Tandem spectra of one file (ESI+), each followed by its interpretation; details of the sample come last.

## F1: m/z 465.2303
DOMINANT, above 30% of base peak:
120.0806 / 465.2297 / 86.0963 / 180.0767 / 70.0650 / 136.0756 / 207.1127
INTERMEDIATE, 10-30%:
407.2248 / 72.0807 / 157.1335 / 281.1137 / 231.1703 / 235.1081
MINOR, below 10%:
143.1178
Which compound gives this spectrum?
Best ion formula, uncertain: C20H34N4NaO7+. Another ion of the same compound would help confirm this. Eluted at 243 s.
Fragment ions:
- 465.2297: C20H34N4NaO7+ (precursor)
- 407.2248: C18H32N4NaO5+ loss of C2H2O2
- 281.1137: C13H17N2O5+ loss of C7H17N2NaO2
- 235.1081: C12H15N2O3+
- 231.1703: C11H23N2O3+
- 207.1127: C11H15N2O2+
- 180.0767: C8H10N3O2+
- 157.1335: C8H17N2O+
- 143.1178: C7H15N2O+
- 136.0756: C8H10NO+
- 120.0806: C8H10N+
- 86.0963: C5H12N+
- 72.0807: C4H10N+
- 70.0650: C4H8N+

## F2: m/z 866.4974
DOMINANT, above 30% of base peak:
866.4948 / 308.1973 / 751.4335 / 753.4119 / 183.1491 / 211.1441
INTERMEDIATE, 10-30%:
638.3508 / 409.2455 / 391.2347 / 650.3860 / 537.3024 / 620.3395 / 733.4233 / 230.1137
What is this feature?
Tentatively CCC(C)C(N)C(=O)N1CCCC1C(=O)N1CCCC1C(=O)NC(CC(C)C)C(=O)NC(C(=O)NC(CCC(N)=O)C(=O)NC(C(=O)N1CCCC1C(=O)O)C(C)O)C(C)O or a related isomer (C40H67N9O12, [M+H]+). Class: Polypeptides. Eluted at 243 s.
Chance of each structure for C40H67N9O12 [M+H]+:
- 0.10 CCC(C)C(N)C(=O)N1CCCC1C(=O)N1CCCC1C(=O)NC(CC(C)C)C(=O)NC(C(=O)NC(CCC(N)=O)C(=O)NC(C(=O)N1CCCC1C(=O)O)C(C)O)C(C)O
- 0.90 not listed
Fragment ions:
- 866.4948: C40H68N9O12+ (precursor)
- 753.4119: C34H57N8O11+ loss of C6H11NO
- 751.4335: C35H59N8O10+ loss of C5H9NO2
- 308.1973: C16H26N3O3+
- 230.1137: C9H16N3O4+
- 211.1441: C11H19N2O2+
- 183.1491: C10H19N2O+

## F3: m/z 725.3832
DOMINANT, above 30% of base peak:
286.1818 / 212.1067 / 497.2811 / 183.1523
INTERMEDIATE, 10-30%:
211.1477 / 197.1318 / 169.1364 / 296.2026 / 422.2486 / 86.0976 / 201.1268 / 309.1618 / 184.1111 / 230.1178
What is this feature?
Ion C32H53N8O11+, likely [M+H]+ of C32H52N8O11; structure open. Class: Polypeptides. This scan alone may not settle the call. Eluted at 244 s.
Fragment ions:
- 309.1618: C8H21N8O5+
- 296.2026: C9H26N7O4+
- 230.1178: C14H16NO2+
- 212.1067: C14H14NO+
- 211.1477: C16H19+
- 201.1268: C14H17O+
- 197.1318: C15H17+
- 184.1111: C13H14N+

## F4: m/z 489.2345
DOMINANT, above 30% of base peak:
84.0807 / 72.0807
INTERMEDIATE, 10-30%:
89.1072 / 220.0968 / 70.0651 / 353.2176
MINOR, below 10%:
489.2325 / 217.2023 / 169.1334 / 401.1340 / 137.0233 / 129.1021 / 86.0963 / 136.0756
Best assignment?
Likely Cepaciachelin, NCCCCNC(=O)C(CCCCNC(=O)c1cccc(O)c1O)NC(=O)c1cccc(O)c1O (C24H32N4O7, [M+H]+). Eluted at 246 s.
Chance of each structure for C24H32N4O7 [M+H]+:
- 0.72 Cepaciachelin, NCCCCNC(=O)C(CCCCNC(=O)c1cccc(O)c1O)NC(=O)c1cccc(O)c1O
- 0.28 not listed
Fragment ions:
- 489.2325: C24H33N4O7+ (precursor)
- 401.1340: C20H21N2O7+ loss of C4H12N2
- 353.2176: C17H29N4O4+ loss of C7H4O3
- 220.0968: C12H14NO3+
- 217.2023: C10H25N4O+
- 169.1334: C9H17N2O+
- 137.0233: C7H5O3+
- 129.1021: C6H13N2O+
- 89.1072: C4H13N2+
- 84.0807: C5H10N+
- 72.0807: C4H10N+
- 70.0651: C4H8N+

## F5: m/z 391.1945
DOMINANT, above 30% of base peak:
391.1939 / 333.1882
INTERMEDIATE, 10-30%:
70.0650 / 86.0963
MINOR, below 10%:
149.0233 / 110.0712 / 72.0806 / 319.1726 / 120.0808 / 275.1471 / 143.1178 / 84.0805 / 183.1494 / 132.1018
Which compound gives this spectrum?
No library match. Formula candidates: C14H27N6O7+ (95% of fragment height). Fragments with one fitting formula: 120.0808 C8H10N+, 110.0712 C5H8N3+, 86.0963 C5H12N+, 72.0806 C4H10N+, 70.0650 C4H8N+. Commonly read as 86.0963 (leucine or isoleucine immonium), 70.0650 (proline immonium), though other structures fit. Eluted at 246 s.

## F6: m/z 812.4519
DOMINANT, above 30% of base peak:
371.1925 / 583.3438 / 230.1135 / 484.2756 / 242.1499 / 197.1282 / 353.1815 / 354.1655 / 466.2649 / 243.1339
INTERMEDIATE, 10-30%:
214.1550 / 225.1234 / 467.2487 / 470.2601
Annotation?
Ion C36H62N9O12+, likely [M+H]+ of C36H61N9O12; structure open. Eluted at 247 s.
Fragment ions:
- 243.1339: C11H19N2O4+
- 242.1499: C11H20N3O3+
- 230.1135: C9H16N3O4+
- 225.1234: C11H17N2O3+
- 214.1550: C10H20N3O2+
- 197.1282: C10H17N2O2+

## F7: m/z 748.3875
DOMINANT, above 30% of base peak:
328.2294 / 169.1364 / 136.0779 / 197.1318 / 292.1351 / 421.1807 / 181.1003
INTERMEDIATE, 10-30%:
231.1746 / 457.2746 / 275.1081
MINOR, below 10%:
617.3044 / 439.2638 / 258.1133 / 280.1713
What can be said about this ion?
Tentatively CC(C)CC(NC(=O)C(NC(=O)C1CCCN1C(=O)C(CCC(=O)O)NC(=O)C(CCC(N)=O)NC(=O)C(N)Cc1ccc(O)cc1)C(C)C)C(=O)O or a related isomer (C35H53N7O11, [M+H]+). Class: Carboxylic acids and derivatives. This scan alone may not settle the call. Eluted at 247 s.
Chance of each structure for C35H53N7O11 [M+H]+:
- 0.30 CC(C)CC(NC(=O)C(NC(=O)C1CCCN1C(=O)C(CCC(=O)O)NC(=O)C(CCC(N)=O)NC(=O)C(N)Cc1ccc(O)cc1)C(C)C)C(=O)O
- 0.70 not listed
Fragment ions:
- 617.3044: C32H45N2O10+ loss of C3H9N5O
- 439.2638: C19H39N2O9+
- 421.1807: C17H29N2O10+
- 328.2294: C10H30N7O5+
- 292.1351: C8H18N7O5+
- 275.1081: C7H19N2O9+
- 258.1133: C15H16NO3+
- 231.1746: C16H23O+
- 197.1318: C15H17+
- 181.1003: C14H13+

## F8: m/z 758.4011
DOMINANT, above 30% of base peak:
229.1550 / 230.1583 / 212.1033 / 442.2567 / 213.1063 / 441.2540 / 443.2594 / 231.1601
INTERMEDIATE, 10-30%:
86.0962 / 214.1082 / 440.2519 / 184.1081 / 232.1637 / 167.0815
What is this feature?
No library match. No confident formula. Fragments with one fitting formula: 167.0815 C8H11N2O2+, 86.0962 C5H12N+. Commonly read as 86.0962 (leucine or isoleucine immonium), though other structures fit. Eluted at 248 s.

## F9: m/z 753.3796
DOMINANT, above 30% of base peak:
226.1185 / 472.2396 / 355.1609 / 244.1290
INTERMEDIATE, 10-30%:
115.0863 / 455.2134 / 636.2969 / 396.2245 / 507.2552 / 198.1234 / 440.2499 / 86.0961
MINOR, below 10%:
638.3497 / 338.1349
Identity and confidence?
Ion C33H53N8O12+, likely [M+H]+ of C33H52N8O12; structure open. Eluted at 249 s.
Fragment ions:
- 638.3497: C29H48N7O9+ loss of C4H5NO3
- 636.2969: C28H42N7O10+ loss of C5H11NO2
- 244.1290: C10H18N3O4+
- 226.1185: C10H16N3O3+
- 198.1234: C9H16N3O2+
- 115.0863: C5H11N2O+
- 86.0961: C5H12N+

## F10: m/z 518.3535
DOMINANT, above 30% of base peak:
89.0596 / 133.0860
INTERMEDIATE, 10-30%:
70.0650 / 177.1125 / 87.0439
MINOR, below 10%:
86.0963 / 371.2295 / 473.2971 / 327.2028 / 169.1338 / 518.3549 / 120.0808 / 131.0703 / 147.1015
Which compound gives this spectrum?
Ion C23H52NO11+, likely [M+NH4]+ of C23H48O11; structure open. Class: Organooxygen compounds. This scan alone may not settle the call. Eluted at 249 s.
Fragment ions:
- 518.3549: C23H52NO11+ (precursor)
- 473.2971: C21H45O11+ loss of C2H7N
- 327.2028: C14H31O8+ loss of C9H21NO3
- 177.1125: C8H17O4+
- 89.0596: C4H9O2+
- 87.0439: C4H7O2+

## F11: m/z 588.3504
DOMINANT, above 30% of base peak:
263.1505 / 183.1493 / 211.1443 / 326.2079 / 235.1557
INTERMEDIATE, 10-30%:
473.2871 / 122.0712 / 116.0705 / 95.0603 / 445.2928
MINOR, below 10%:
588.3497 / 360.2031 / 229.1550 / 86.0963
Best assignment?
Best ion formula, uncertain: C29H46N7O6+. Eluted at 250 s.
Fragment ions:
- 588.3497: C29H46N7O6+ (precursor)
- 473.2871: C24H37N6O4+ loss of C5H9NO2
- 360.2031: C18H26N5O3+
- 263.1505: C13H19N4O2+
- 235.1557: C12H19N4O+
- 229.1550: C11H21N2O3+
- 211.1443: C11H19N2O2+
- 183.1493: C10H19N2O+
- 122.0712: C6H8N3+
- 116.0705: C5H10NO2+
- 95.0603: C5H7N2+
- 86.0963: C5H12N+

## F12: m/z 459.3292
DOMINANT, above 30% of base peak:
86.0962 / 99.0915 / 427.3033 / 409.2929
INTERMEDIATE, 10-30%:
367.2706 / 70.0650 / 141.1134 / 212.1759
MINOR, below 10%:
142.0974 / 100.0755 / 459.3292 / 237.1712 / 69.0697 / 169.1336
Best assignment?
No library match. Formula candidates: C21H43N6O5+ (95% of fragment height). Losses from the precursor: CH4O to 427.3033. Fragments with one fitting formula: 142.0974 C6H12N3O+, 141.1134 C6H13N4+, 100.0755 C5H10NO+, 99.0915 C5H11N2+, 86.0962 C5H12N+, 70.0650 C4H8N+. Commonly read as 86.0962 (leucine or isoleucine immonium), though other structures fit. Eluted at 250 s.

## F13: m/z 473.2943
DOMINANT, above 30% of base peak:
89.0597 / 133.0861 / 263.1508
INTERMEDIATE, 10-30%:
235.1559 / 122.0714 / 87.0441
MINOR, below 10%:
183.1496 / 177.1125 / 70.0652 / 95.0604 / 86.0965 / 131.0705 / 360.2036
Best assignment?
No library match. No confident formula. Fragments with one fitting formula: 122.0714 C6H8N3+, 95.0604 C5H7N2+, 89.0597 C4H9O2+, 87.0441 C4H7O2+, 70.0652 C4H8N+. Commonly read as 89.0597 (polyethylene glycol unit), though other structures fit. Eluted at 251 s.

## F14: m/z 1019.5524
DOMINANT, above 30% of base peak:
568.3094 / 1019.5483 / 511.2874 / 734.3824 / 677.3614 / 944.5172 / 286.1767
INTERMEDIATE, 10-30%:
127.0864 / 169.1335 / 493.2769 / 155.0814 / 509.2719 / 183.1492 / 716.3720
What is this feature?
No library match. No confident formula. Losses from the precursor: C2H5NO2 to 944.5172. Fragments with one fitting formula: 169.1335 C9H17N2O+, 155.0814 C7H11N2O2+, 127.0864 C6H11N2O+. Eluted at 251 s.

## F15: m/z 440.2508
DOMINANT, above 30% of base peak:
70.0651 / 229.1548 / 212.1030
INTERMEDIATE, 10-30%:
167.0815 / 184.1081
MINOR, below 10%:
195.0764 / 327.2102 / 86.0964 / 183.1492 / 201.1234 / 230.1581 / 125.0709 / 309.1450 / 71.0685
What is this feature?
Ion C20H34N5O6+, likely [M+H]+ of C20H33N5O6; structure open. This scan alone may not settle the call. Eluted at 252 s.
Fragment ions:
- 309.1450: C15H21N2O5+ loss of C5H13N3O
- 229.1548: C11H21N2O3+
- 212.1030: C9H14N3O3+
- 201.1234: C9H17N2O3+
- 195.0764: C9H11N2O3+
- 184.1081: C8H14N3O2+
- 183.1492: C10H19N2O+
- 167.0815: C8H11N2O2+
- 125.0709: C6H9N2O+
- 86.0964: C5H12N+
- 70.0651: C4H8N+

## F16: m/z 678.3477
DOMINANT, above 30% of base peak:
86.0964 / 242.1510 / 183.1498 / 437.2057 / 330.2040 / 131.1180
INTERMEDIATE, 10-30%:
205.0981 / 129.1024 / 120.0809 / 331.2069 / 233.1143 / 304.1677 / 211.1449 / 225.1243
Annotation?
Best ion formula, uncertain: C31H48N7O10+. This spectrum alone may not be enough to confirm it. Eluted at 252 s.
Chance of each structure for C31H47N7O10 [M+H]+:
- 0.10 CC(NC(=O)C1CCCN1C(=O)C(CO)NC(=O)C(NC(=O)CN)C(C)C)C(=O)NC(C(=O)NC(Cc1ccccc1)C(=O)O)C(C)O (in silico)
- 0.90 not listed
Fragment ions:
- 331.2069: C24H27O+
- 330.2040: C16H24N7O+
- 233.1143: C10H13N6O+
- 225.1243: C11H17N2O3+
- 211.1449: C11H19N2O2+
- 205.0981: C11H13N2O2+
- 183.1498: C10H19N2O+
- 131.1180: C6H15N2O+
- 129.1024: C6H13N2O+
- 120.0809: C8H10N+
- 86.0964: C5H12N+

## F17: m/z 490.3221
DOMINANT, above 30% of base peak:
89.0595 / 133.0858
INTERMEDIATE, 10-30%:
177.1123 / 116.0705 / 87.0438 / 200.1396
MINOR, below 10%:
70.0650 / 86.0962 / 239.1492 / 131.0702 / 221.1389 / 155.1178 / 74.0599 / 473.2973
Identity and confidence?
Best ion formula, uncertain: C21H48NO11+. Eluted at 253 s.
Fragment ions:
- 177.1123: C8H17O4+
- 89.0595: C4H9O2+
- 87.0438: C4H7O2+

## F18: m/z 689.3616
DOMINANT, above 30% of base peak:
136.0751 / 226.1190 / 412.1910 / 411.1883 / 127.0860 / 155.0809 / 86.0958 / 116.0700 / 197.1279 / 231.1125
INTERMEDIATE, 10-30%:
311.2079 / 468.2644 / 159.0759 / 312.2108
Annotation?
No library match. No confident formula. Fragments with one fitting formula: 159.0759 C6H11N2O3+, 116.0700 C5H10NO2+, 86.0958 C5H12N+. Commonly read as 86.0958 (leucine or isoleucine immonium), though other structures fit. Eluted at 253 s.

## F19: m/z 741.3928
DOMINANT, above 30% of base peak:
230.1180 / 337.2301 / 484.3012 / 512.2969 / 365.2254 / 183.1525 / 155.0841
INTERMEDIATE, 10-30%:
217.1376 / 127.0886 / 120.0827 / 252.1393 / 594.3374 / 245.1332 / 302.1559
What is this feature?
Ion C36H53N8O9+, likely [M+H]+ of C36H52N8O9; structure open. Eluted at 256 s.
Chance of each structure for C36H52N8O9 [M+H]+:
- 0.47 CCC(C)C(NC(=O)C1CCCN1C(=O)CNC(=O)C1CCCN1C(=O)C(N)Cc1ccccc1)C(=O)N1CCCC1C(=O)NC(CC(N)=O)C(=O)O
- 0.53 not listed
Fragment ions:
- 337.2301: C11H29N8O4+
- 252.1393: C17H18NO+
- 245.1332: C19H17+
- 230.1180: C14H16NO2+

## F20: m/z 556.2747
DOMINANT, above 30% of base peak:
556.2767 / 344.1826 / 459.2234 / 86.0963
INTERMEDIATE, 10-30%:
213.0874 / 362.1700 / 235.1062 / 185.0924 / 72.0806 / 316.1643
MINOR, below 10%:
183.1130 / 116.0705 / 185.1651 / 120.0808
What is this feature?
Best ion formula, uncertain: C26H39N5NaO7+. Eluted at 257 s.
Fragment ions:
- 556.2767: C26H39N5NaO7+ (precursor)
- 213.0874: C9H13N2O4+
- 185.1651: C10H21N2O+
- 185.0924: C8H13N2O3+
- 183.1130: C9H15N2O2+
- 120.0808: C8H10N+
- 116.0705: C5H10NO2+
- 86.0963: C5H12N+
- 72.0806: C4H10N+

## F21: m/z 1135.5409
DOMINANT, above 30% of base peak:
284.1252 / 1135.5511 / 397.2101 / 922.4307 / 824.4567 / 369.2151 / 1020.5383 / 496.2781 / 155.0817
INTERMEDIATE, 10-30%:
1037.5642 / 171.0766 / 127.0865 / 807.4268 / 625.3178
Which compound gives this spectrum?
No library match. No confident formula. Losses from the precursor: H3PO4 to 1037.5642. Fragments with one fitting formula: 171.0766 C7H11N2O3+, 155.0817 C7H11N2O2+, 127.0865 C6H11N2O+. Eluted at 257 s.

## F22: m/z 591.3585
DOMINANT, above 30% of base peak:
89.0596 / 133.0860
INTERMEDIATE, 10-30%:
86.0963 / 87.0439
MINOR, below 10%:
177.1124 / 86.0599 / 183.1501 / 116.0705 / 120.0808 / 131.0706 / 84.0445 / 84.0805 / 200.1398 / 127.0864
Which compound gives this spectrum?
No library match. No confident formula. Fragments with one fitting formula: 89.0596 C4H9O2+, 87.0439 C4H7O2+, 86.0963 C5H12N+. Commonly read as 89.0596 (polyethylene glycol unit), 86.0963 (leucine or isoleucine immonium), though other structures fit. Eluted at 258 s.

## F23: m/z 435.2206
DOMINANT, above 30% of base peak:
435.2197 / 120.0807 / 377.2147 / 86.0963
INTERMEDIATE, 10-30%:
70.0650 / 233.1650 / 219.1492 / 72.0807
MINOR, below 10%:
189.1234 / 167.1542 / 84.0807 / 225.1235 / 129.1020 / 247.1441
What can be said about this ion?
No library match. Formula candidates: C16H31N6O8+ (97% of fragment height). Fragments with one fitting formula: 167.1542 C10H19N2+, 129.1020 C6H13N2O+, 120.0807 C8H10N+, 86.0963 C5H12N+, 84.0807 C5H10N+, 72.0807 C4H10N+, 70.0650 C4H8N+. Commonly read as 120.0807 (phenylalanine immonium), 86.0963 (leucine or isoleucine immonium), 70.0650 (proline immonium), though other structures fit. Eluted at 258 s.

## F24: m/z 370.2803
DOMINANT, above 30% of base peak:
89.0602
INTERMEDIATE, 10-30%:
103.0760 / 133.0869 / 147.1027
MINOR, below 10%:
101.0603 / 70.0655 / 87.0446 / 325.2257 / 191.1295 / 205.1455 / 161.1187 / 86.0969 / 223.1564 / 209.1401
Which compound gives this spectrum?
Ion C17H40NO7+, likely [M+NH4]+ of C17H36O7; structure open. Eluted at 259 s.
Fragment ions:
- 103.0760: C5H11O2+
- 101.0603: C5H9O2+
- 89.0602: C4H9O2+
- 87.0446: C4H7O2+

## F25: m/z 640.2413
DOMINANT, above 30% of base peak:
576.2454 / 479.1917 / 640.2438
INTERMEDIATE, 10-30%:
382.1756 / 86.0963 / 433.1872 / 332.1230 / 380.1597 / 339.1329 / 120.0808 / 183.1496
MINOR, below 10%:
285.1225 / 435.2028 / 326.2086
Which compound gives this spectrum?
Ion C29H39N5NaO8S+, likely [M+Na]+ of C29H39N5O8S; structure open. This scan alone may not settle the call. Eluted at 259 s.
Fragment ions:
- 640.2438: C29H39N5NaO8S+ (precursor)
- 183.1496: C10H19N2O+
- 120.0808: C8H10N+
- 86.0963: C5H12N+

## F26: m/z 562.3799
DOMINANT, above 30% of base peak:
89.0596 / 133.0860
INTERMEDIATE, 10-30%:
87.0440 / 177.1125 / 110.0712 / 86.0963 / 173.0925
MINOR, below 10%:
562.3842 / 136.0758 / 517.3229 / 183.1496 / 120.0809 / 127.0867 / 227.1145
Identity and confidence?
Ion C25H56NO12+, likely [M+NH4]+ of C25H52O12; structure open. Class: Organooxygen compounds. This scan alone may not settle the call. Eluted at 260 s.
Chance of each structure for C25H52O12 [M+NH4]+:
- 0.05 CC(C)OCCOCCOCCOCCOCCOCCOCCOCCOCCOCCOCCO
- 0.04 CCOCCOCCOCCOCCOCCOCCOCCOCCOCCOCCOCCOC
- 0.04 CC(COCCOCCOCCOCCOCCO)OCC(C)OCC(C)OCCOCCOCCO (in silico)
- 0.87 not listed
Fragment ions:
- 562.3842: C25H56NO12+ (precursor)
- 517.3229: C23H49O12+ loss of C2H7N
- 177.1125: C8H17O4+
- 89.0596: C4H9O2+
- 87.0440: C4H7O2+

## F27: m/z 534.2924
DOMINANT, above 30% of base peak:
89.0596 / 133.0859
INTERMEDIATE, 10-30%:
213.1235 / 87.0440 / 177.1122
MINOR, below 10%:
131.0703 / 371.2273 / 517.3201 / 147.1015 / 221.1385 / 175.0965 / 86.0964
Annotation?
Tentatively CC(NC(=O)C(NC(=O)C(N)C(C)O)C(C)C)C(=O)N1CCCC1C(=O)NC(Cc1ccccc1)C(=O)O or a related isomer (C26H39N5O7, [M+H]+). This scan alone may not settle the call. Eluted at 260 s.
Chance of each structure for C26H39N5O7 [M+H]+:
- 0.59 CC(NC(=O)C(NC(=O)C(N)C(C)O)C(C)C)C(=O)N1CCCC1C(=O)NC(Cc1ccccc1)C(=O)O
- 0.41 not listed
Fragment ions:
- 213.1235: C10H17N2O3+
- 87.0440: C4H7O2+

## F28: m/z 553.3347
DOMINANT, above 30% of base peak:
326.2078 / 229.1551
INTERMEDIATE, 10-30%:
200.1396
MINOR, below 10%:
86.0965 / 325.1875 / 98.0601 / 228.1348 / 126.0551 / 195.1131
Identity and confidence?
Tentatively CCC(C)C(NC(=O)C(N)CC(N)=O)C(=O)N1CCCC1C(=O)N1CCCC1C(=O)NC(CC(C)C)C(=O)O or a related isomer (C26H44N6O7, [M+H]+). Class: Polypeptides. Eluted at 261 s.
Chance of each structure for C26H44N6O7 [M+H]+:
- 0.30 CCC(C)C(NC(=O)C(N)CC(N)=O)C(=O)N1CCCC1C(=O)N1CCCC1C(=O)NC(CC(C)C)C(=O)O
- 0.10 CCC(C)C(NC(=O)C1CCCN1C(=O)C1CCCN1C(=O)C(NC(=O)C(N)CC(N)=O)C(C)CC)C(=O)O (in silico)
- 0.60 not listed
Fragment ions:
- 326.2078: C16H28N3O4+
- 229.1551: C11H21N2O3+
- 200.1396: C9H18N3O2+
- 86.0965: C5H12N+

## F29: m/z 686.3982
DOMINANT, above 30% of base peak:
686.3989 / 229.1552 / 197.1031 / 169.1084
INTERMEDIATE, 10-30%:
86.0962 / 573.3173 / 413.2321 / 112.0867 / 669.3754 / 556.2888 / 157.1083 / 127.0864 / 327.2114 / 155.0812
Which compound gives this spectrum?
Tentatively CCC(C)C(NC(=O)C1CCCN1C(=O)C(Cc1ccccc1)NC(=O)C1CCCN1C(=O)CNC(=O)C(N)CCCNC(=N)N)C(=O)O or a related isomer (C33H51N9O7, [M+H]+). Eluted at 261 s.
Chance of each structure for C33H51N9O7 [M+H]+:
- 0.65 CCC(C)C(NC(=O)C1CCCN1C(=O)C(Cc1ccccc1)NC(=O)C1CCCN1C(=O)CNC(=O)C(N)CCCNC(=N)N)C(=O)O
- 0.35 not listed
Fragment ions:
- 686.3989: C33H52N9O7+ (precursor)
- 573.3173: C32H41N6O4+ loss of CH11N3O3
- 556.2888: C27H38N7O6+ loss of C6H14N2O
- 413.2321: C25H33O5+
- 229.1552: C11H21N2O3+
- 197.1031: C8H13N4O2+
- 169.1084: C7H13N4O+
- 157.1083: C6H13N4O+
- 155.0812: C7H11N2O2+
- 127.0864: C6H11N2O+
- 112.0867: C5H10N3+
- 86.0962: C5H12N+

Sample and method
Organism or sample type: Burkholderia
Acquired on: Orbitrap ID-X
Preparation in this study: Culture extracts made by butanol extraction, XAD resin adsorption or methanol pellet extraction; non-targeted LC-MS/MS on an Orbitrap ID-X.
Method: Orbitrap ID-X LC-MS/MS
Extract: XAD resin
Medium: M20
Study: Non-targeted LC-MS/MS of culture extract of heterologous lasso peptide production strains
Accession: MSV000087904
